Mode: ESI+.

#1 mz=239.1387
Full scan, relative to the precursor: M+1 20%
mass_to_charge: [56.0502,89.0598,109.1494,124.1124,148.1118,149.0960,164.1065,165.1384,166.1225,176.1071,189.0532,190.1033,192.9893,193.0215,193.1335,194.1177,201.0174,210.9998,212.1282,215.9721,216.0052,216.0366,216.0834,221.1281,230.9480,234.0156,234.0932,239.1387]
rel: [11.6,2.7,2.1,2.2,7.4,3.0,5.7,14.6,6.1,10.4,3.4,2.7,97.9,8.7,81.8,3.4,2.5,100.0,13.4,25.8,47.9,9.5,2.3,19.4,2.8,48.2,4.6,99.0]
Ion formula probably C12H19N2O3+. Some main peaks are unassigned, so the spectrum may be mixed. Eluted at 12.4 min. Collision energy 35.

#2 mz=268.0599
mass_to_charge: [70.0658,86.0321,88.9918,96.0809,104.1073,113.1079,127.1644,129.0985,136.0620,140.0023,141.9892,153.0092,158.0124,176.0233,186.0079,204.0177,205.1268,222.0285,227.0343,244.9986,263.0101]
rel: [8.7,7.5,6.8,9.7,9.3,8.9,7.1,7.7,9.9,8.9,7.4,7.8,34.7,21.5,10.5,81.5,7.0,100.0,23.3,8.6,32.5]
Small ions: 136.0620 C5H6N5+, 113.1079 C6H13N2+, 104.1073 C5H14NO+, 96.0809 C6H10N+. Eluted at 12.4 min. Collision energy 35.

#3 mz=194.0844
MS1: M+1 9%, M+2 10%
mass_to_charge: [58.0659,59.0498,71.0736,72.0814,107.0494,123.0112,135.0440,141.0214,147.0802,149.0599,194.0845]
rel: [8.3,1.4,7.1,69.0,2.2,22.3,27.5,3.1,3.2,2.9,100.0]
Ion formula probably C7H16NO3S+. Confidence 0.77. Eluted at 12.4 min. Collision energy 35.
Peak assignments: m/z 194.0845 C7H16NO3S+ (precursor); m/z 123.0112 C3H7O3S+ loss of C4H9N; m/z 72.0814 C4H10N+; m/z 58.0659 C3H8N+

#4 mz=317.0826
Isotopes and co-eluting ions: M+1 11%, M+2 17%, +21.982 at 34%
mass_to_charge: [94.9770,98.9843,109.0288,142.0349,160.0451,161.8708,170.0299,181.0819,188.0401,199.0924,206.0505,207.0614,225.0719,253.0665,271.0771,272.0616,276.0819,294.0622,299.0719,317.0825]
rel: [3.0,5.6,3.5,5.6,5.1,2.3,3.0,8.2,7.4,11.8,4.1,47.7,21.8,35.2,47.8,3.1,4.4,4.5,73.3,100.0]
Neutral losses: H2O to 299.0719, CH2O2 to 271.0771, CH2O2 + H2O to 253.0665, C5H7NO3 to 188.0401. Eluted at 12.4 min. Collision energy 35.

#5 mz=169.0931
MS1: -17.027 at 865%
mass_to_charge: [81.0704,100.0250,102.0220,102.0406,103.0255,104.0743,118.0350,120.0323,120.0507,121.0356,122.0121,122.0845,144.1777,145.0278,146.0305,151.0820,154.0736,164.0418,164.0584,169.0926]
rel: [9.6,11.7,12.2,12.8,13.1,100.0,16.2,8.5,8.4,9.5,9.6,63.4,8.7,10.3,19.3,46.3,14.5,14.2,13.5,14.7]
Neutral losses: H2O to 151.0820. Eluted at 12.4 min. Collision energy 35.

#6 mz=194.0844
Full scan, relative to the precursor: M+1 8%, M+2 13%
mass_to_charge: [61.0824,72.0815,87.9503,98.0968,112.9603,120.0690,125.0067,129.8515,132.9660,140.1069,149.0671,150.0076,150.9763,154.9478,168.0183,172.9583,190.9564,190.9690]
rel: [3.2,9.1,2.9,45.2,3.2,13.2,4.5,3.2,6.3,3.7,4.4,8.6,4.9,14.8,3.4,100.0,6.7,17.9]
Ion formula probably C7H16NO3S+. This scan alone may not settle the call. Some main peaks are unassigned, so the spectrum may be mixed. Eluted at 12.4 min. Collision energy 35.

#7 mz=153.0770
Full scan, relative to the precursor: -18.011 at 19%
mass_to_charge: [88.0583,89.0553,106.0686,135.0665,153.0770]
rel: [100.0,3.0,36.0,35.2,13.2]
Neutral losses: H2O to 135.0665. Small ions: 135.0665 C6H7N4+. Eluted at 12.4 min. Collision energy 35.

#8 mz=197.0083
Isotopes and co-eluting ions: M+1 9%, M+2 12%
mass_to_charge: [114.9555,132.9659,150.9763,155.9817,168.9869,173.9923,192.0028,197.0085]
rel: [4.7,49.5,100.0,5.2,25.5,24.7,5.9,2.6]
Likely inorganic or metal-containing ion. Confidence 0.80. Eluted at 12.4 min. Collision energy 35.

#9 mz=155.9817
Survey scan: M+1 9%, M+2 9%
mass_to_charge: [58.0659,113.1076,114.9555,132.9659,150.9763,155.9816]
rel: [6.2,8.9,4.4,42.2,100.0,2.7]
Likely inorganic or metal-containing ion. Confidence 0.80. Eluted at 12.4 min. Collision energy 35.

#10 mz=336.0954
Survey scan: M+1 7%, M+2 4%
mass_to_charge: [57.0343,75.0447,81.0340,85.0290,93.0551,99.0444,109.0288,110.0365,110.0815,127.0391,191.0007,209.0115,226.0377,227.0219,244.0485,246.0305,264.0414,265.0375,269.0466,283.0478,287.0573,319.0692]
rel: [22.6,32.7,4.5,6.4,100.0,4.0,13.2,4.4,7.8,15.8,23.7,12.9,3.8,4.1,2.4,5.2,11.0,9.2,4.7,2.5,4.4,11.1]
Tentatively O=S(=O)(O)CC1OC(OCC(O)CO)C(O)C(O)C1O or a related isomer (C9H18O10S, [M+NH4]+). Confidence 0.67. Eluted at 12.5 min. Collision energy 35.
Candidates for C9H18O10S [M+NH4]+, with the chance of each: 0.67 O=S(=O)(O)CC1OC(OCC(O)CO)C(O)C(O)C1O; 0.09 O=S(=O)(O)CC1OC(OC(CO)CO)C(O)C(O)C1O; 0.24 none of these
Peak assignments: m/z 319.0692 C9H19O10S+ loss of NH3; m/z 265.0375 C9H13O7S+ loss of H9NO3; m/z 227.0219 C6H11O7S+; m/z 209.0115 C6H9O6S+; m/z 191.0007 C6H7O5S+; m/z 127.0391 C6H7O3+; m/z 109.0288 C6H5O2+; m/z 93.0551 C3H9O3+; m/z 85.0290 C4H5O2+; m/z 81.0340 C5H5O+; m/z 75.0447 C3H7O2+; m/z 57.0343 C3H5O+

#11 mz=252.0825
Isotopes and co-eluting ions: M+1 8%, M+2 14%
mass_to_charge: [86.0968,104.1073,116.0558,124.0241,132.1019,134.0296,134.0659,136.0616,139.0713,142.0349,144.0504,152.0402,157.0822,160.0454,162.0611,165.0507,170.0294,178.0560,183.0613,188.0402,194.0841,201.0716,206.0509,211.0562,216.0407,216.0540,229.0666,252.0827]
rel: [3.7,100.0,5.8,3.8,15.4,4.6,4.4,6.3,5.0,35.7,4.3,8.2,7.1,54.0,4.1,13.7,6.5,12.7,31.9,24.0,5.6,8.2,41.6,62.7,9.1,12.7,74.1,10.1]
Small ions: 136.0616 C5H6N5+, 132.1019 C6H14NO2+. Eluted at 12.5 min. Collision energy 35.

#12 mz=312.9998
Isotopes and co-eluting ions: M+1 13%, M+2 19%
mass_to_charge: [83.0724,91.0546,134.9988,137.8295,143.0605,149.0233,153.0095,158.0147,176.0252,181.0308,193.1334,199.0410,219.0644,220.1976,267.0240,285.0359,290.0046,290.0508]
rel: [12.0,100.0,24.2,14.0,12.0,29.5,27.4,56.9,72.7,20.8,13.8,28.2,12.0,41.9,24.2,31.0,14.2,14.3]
Small ions: 149.0233 C8H5O3+, 91.0546 C7H7+. Eluted at 12.5 min. Collision energy 35.

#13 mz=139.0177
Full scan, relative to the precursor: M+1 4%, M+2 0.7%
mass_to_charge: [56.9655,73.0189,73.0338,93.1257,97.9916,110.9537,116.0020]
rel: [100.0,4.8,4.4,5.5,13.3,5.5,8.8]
Probably not a sample metabolite as such: calcium adduct ion, CaC4H7N2O+. This scan alone may not settle the call. Confidence 0.90. Eluted at 12.5 min. Collision energy 35.

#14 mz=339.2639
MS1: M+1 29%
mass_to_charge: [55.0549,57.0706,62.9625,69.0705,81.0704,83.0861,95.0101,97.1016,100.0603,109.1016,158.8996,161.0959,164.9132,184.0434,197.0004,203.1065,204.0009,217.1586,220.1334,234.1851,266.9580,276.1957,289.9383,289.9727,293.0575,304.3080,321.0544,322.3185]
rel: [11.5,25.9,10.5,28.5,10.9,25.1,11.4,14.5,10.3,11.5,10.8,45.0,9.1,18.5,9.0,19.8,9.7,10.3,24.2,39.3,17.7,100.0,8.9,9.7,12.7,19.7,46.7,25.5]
Ion formula probably C19H35N2O3+. Confidence 0.56. Eluted at 12.5 min. Collision energy 35.
Peak assignments: m/z 276.1957 C17H26NO2+ loss of C2H9NO; m/z 234.1851 C15H24NO+; m/z 161.0959 C11H13O+; m/z 109.1016 C8H13+; m/z 97.1016 C7H13+; m/z 83.0861 C6H11+; m/z 81.0704 C6H9+; m/z 69.0705 C5H9+; m/z 57.0706 C4H9+; m/z 55.0549 C4H7+

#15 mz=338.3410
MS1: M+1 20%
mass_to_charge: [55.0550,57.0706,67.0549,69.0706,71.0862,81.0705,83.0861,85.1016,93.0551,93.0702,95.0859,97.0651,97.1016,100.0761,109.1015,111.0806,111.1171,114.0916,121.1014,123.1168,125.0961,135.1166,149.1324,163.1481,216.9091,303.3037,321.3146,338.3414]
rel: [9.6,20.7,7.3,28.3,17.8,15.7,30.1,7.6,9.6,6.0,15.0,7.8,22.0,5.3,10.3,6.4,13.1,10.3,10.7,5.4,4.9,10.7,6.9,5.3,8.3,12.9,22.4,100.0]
Probably FA 22:1 amide, C22H43NO, as [M+H]+. Confidence 0.84. Eluted at 12.5 min. Collision energy 35.
Peak assignments: m/z 338.3414 C22H44NO+ (precursor); m/z 163.1481 C12H19+; m/z 149.1324 C11H17+; m/z 135.1166 C10H15+; m/z 125.0961 C8H13O+; m/z 123.1168 C9H15+; m/z 121.1014 C9H13+; m/z 114.0916 C6H12NO+; m/z 111.1171 C8H15+; m/z 111.0806 C7H11O+; m/z 109.1015 C8H13+; m/z 100.0761 C5H10NO+; m/z 97.1016 C7H13+; m/z 97.0651 C6H9O+; m/z 95.0859 C7H11+; m/z 93.0702 C7H9+; m/z 85.1016 C6H13+; m/z 83.0861 C6H11+; m/z 81.0705 C6H9+; m/z 71.0862 C5H11+; m/z 69.0706 C5H9+; m/z 67.0549 C5H7+; m/z 57.0706 C4H9+; m/z 55.0550 C4H7+

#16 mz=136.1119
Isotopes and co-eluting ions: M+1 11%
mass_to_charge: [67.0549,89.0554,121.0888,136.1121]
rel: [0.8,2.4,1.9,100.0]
Ion formula probably C9H14N+. Confidence 0.89. Eluted at 12.5 min. Collision energy 35.
Peak assignments: m/z 136.1121 C9H14N+ (precursor); m/z 121.0888 C8H11N+•; m/z 67.0549 C5H7+ loss of C4H7N

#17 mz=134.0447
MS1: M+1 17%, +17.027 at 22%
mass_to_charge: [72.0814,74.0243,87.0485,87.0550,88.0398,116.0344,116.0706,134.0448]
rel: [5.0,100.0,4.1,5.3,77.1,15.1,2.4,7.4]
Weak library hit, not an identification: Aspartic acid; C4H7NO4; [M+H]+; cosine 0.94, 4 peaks. Neutral losses: H2O to 116.0344, CH2O2 to 88.0398, C2H4O2 to 74.0243. Small ions: 116.0344 C4H6NO3+, 88.0398 C3H6NO2+, 74.0243 C2H4NO2+. Eluted at 12.5 min. Collision energy 35.

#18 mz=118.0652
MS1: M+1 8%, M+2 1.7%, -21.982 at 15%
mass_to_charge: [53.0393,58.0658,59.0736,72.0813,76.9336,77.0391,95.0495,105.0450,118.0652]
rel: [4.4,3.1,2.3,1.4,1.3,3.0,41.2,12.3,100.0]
Ion formula probably C8H8N+. Eluted at 12.5 min. Collision energy 35.

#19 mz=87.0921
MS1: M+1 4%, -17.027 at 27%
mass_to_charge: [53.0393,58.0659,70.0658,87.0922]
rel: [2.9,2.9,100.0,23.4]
C4H11N2+; most likely C4H10N2 as [M+H]+. No structure assigned. Confidence 0.85. Eluted at 12.6 min. Collision energy 35.
Candidates for C4H10N2 [M+H]+, with the chance of each: 0.11 2-methylprop-1-ene-1,1-diamine, CC(C)=C(N)N; 0.04 1-imino-2-methylpropan-2-amine, CC(C)(N)C=N; 0.04 but-3-ene-1,1-diamine, C=CCC(N)N; 0.04 2-(methylideneamino)propan-2-amine, C=NC(C)(C)N; 0.03 pyrrolidin-3-amine, NC1CCNC1; 0.74 none of these
Peak assignments: m/z 87.0922 C4H11N2+ (precursor); m/z 70.0658 C4H8N+ loss of NH3

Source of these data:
Mass spectrometer: Q Exactive
Study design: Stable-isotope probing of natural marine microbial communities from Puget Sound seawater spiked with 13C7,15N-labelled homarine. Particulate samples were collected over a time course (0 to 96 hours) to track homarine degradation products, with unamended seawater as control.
Time: 48 hours
Material: marine particulate matter on filter
Setting: Puget Sound seawater, 8 m depth, summer
Dose: 90 nM
Treatment: 13C7,15N-labelled homarine
Latitude and longitude as deposited: 48.15 N, 123.01 W
Method: HILIC positive mode DDA
Data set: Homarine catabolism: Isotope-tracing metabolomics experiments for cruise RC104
